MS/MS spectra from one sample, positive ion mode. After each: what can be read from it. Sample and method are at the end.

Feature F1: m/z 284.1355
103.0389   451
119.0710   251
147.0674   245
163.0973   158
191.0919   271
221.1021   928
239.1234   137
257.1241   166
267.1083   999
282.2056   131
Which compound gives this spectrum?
Best ion formula, uncertain: C11H18N5O4+. Estimated probability 0.85. It comes off at 49 s.
Annotated peaks: 267.1083 C11H15N4O4+ (NH3 lost); 257.1241 C10H17N4O4+ (HCN lost); 221.1021 C10H13N4O2+ (CH5NO2 lost); 191.0919 C9H11N4O+ (C2H7NO3 lost); 147.0674 C7H7N4+; 119.0710 C5H11O3+; 103.0389 C4H7O3+

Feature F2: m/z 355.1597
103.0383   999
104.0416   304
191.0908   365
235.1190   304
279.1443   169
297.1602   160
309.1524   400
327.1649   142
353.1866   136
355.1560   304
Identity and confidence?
Best ion formula, uncertain: C14H27O10+. Estimated probability 0.78. It comes off at 135 s.
Structure candidates for C14H26O10 [M+H]+, most likely first: O=C(O)OCCCOCCOCCOCCOCCCOC(=O)O 0.15; COCCOC(=O)OCCOC(C)COCCOC(=O)OCCO 0.08; CC(O)COC(=O)OCCOC(C)COCCOC(=O)OCCO 0.06; not listed 0.71
Annotated peaks: 355.1560 C14H27O10+ (precursor); 327.1649 C13H27O9+ (CO lost); 309.1524 C13H25O8+ (CH2O2 lost); 279.1443 C12H23O7+ (C2H4O3 lost); 235.1190 C10H19O6+; 191.0908 C8H15O5+; 103.0383 C4H7O3+

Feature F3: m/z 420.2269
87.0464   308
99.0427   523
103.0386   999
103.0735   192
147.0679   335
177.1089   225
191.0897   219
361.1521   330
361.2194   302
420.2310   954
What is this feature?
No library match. No formula scored well. Losses from the precursor: C3H9N to 361.1521. Fragments with one fitting formula: 103.0386 C4H7O3+. It comes off at 208 s.

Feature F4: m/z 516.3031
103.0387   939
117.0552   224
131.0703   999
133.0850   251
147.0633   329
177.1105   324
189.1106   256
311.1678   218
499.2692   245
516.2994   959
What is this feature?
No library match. No formula scored well. Fragments with one fitting formula: 117.0552 C5H9O3+, 103.0387 C4H7O3+. It comes off at 219 s.

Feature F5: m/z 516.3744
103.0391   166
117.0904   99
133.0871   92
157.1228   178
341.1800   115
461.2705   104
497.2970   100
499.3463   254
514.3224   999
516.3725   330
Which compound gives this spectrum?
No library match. No formula scored well. Losses from the precursor: NH3 to 499.3463. Fragments with one fitting formula: 157.1228 C9H17O2+, 103.0391 C4H7O3+. It comes off at 243 s.

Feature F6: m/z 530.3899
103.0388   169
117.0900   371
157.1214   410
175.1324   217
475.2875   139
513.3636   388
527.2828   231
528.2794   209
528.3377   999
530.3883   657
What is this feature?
Best ion formula, uncertain: C25H56NO10+. The call may need more than this one scan. Estimated probability 0.60. It comes off at 260 s.
Annotated peaks: 530.3883 C25H56NO10+ (precursor); 513.3636 C25H53O10+ (NH3 lost); 157.1214 C9H17O2+; 117.0900 C6H13O2+; 103.0388 C4H7O3+

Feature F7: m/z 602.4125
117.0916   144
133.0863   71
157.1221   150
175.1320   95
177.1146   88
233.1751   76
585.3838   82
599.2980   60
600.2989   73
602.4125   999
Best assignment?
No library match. Ranked ion formulas (unconfirmed): C28H60NO12+ (score 0.21, explains 85%). Losses from the precursor: NH3 to 585.3838. Fragments with one fitting formula: 117.0916 C6H13O2+. It comes off at 265 s.

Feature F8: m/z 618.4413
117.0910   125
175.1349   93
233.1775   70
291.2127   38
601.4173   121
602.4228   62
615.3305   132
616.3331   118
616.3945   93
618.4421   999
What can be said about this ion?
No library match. No formula scored well. Losses from the precursor: NH3 to 601.4173. It comes off at 265 s.

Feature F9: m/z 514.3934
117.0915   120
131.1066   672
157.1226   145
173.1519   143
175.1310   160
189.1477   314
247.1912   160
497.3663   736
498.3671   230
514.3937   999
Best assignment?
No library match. No formula scored well. Losses from the precursor: NH3 to 497.3663. Fragments with one fitting formula: 117.0915 C6H13O2+. It comes off at 315 s.

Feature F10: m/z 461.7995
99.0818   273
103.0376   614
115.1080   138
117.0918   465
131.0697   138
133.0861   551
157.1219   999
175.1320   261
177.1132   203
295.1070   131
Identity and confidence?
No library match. No formula scored well. Fragments with one fitting formula: 117.0918 C6H13O2+. It comes off at 326 s.

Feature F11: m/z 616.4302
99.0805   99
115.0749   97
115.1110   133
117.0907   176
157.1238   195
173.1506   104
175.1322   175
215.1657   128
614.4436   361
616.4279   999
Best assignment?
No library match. No formula scored well. It comes off at 327 s.

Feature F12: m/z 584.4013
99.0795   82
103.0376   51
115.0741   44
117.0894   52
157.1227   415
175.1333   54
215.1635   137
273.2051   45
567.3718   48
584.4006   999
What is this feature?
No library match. Ranked ion formulas (unconfirmed): C34H54N3O5+ (score 0.21, explains 89%). Losses from the precursor: NH3 to 567.3718. It comes off at 333 s.

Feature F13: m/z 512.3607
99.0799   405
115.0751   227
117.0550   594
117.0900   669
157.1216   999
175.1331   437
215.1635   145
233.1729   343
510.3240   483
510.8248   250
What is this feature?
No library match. Ranked ion formulas (unconfirmed): C28H50NO7+ (score 0.09, explains 78%). Fragments with one fitting formula: 117.0550 C5H9O3+. It comes off at 413 s.

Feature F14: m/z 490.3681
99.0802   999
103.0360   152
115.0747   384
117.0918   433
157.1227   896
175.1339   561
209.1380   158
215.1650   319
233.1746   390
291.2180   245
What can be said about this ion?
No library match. No formula scored well. Fragments with one fitting formula: 157.1227 C9H17O2+, 117.0918 C6H13O2+. It comes off at 428 s.

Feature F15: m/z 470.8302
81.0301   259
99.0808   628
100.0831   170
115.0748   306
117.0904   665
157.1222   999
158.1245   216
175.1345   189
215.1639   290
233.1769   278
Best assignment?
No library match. No formula scored well. It comes off at 429 s.

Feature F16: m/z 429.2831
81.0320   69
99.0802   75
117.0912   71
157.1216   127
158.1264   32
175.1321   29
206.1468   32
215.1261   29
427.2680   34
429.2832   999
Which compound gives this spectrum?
Best ion formula, uncertain: C21H42NaO7+. This ion alone may not settle the call. Estimated probability 0.61. It comes off at 440 s.
Annotated peaks: 429.2832 C21H42NaO7+ (precursor); 157.1216 C9H17O2+; 117.0912 C6H13O2+; 99.0802 C6H11O+; 81.0320 C3H6NaO+

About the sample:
Mass spectrometer: maXis
Run type: blank
Dataset: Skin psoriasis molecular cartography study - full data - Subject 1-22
